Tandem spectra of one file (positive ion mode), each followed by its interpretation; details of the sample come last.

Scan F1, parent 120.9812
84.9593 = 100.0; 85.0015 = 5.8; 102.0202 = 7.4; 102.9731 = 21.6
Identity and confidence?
Reads as inorganic or metal-containing ion. (p = 0.80). Retention time: 275 s.

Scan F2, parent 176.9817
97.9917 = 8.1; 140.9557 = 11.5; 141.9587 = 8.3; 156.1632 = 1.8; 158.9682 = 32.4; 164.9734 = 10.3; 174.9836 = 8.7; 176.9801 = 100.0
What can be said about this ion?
Reads as inorganic or metal-containing ion. (p = 0.80). Retention time: 275 s.

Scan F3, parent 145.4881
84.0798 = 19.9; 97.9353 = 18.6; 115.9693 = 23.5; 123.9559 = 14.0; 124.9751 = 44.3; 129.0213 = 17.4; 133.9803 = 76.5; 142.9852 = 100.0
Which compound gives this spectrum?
Reads as inorganic or metal-containing ion. (p = 0.80). Retention time: 275 s.

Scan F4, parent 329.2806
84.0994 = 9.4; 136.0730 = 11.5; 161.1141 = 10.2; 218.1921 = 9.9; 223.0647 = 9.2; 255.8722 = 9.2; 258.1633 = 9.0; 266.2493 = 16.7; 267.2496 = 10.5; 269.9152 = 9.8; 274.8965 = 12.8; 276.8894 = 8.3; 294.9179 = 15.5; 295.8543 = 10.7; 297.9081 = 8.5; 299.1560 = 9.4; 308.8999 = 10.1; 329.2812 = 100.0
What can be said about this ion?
Composition C18H37N2O3+; not identified further. This scan alone may not settle the call. Retention time: 278 s.

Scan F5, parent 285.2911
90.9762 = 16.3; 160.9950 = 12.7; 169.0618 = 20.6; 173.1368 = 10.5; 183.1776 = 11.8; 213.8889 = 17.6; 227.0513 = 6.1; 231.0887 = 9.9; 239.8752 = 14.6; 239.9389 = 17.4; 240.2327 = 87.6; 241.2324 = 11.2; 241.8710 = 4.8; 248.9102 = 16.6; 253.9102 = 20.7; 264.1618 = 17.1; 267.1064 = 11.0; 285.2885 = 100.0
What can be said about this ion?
Tentative composition C17H37N2O+. This scan alone may not settle the call. Retention time: 283 s.

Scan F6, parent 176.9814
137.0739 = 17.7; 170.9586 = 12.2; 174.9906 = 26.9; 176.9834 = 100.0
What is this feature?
Reads as inorganic or metal-containing ion. This scan alone may not settle the call. (p = 0.78). Retention time: 284 s.

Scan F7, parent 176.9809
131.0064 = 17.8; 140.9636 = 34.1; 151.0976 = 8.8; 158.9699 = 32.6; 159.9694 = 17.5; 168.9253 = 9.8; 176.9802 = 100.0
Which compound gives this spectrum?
Reads as inorganic or metal-containing ion. This scan alone may not settle the call. (p = 0.75). Retention time: 285 s.

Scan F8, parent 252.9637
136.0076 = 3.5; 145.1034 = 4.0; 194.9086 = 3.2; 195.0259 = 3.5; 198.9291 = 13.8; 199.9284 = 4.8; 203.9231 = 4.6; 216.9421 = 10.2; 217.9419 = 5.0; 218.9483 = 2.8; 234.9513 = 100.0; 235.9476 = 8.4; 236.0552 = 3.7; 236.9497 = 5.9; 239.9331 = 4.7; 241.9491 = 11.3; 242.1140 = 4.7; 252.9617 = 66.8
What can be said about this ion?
Reads as inorganic or metal-containing ion. (p = 0.80). Retention time: 286 s.

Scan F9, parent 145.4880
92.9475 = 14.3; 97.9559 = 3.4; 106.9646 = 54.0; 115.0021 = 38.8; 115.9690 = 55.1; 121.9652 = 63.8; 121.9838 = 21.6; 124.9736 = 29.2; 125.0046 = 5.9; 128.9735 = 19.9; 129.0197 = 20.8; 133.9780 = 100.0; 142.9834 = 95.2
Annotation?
Reads as inorganic or metal-containing ion. This scan alone may not settle the call. (p = 0.66). Retention time: 288 s.

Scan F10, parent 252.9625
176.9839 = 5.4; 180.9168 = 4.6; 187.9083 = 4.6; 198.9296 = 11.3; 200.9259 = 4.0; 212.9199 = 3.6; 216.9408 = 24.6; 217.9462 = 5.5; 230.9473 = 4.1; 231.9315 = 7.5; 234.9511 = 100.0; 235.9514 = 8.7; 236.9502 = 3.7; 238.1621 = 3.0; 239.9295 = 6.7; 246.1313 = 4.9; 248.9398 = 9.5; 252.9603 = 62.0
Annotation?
Reads as inorganic or metal-containing ion. (p = 0.80). Retention time: 289 s.

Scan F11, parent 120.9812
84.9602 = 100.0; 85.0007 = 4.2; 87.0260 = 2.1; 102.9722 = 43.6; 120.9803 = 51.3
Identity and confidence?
Reads as inorganic or metal-containing ion. This scan alone may not settle the call. (p = 0.73). Retention time: 307 s.

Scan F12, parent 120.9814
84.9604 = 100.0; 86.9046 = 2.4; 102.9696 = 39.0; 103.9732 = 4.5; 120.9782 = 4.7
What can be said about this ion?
Reads as inorganic or metal-containing ion. This scan alone may not settle the call. (p = 0.77). Retention time: 313 s.

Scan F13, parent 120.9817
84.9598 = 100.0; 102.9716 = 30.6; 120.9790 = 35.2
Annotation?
Reads as inorganic or metal-containing ion. This scan alone may not settle the call. (p = 0.78). Retention time: 319 s.

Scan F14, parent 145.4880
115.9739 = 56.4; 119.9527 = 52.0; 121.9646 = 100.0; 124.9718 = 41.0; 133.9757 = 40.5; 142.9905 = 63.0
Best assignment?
Reads as inorganic or metal-containing ion. This scan alone may not settle the call. (p = 0.71). Retention time: 321 s.

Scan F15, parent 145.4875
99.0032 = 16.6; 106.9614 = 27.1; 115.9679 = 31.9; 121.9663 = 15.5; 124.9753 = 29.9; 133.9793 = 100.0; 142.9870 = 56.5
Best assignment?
Reads as inorganic or metal-containing ion. (p = 0.80). Retention time: 330 s.

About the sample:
Organism: Homo sapiens
MS platform: maXis
Preparation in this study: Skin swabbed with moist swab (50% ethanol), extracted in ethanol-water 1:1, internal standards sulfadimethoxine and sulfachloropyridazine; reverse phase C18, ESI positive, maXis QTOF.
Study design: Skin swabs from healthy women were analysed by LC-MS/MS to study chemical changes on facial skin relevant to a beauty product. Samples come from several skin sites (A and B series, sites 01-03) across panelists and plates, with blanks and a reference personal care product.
Sample: material: facial skin swab; clinical group: healthy; method: C18 reverse phase, ESI positive, maXis; extract: ethanol-water 1:1
Dataset: Shiseido skin samples
Tags: skin, beauty products
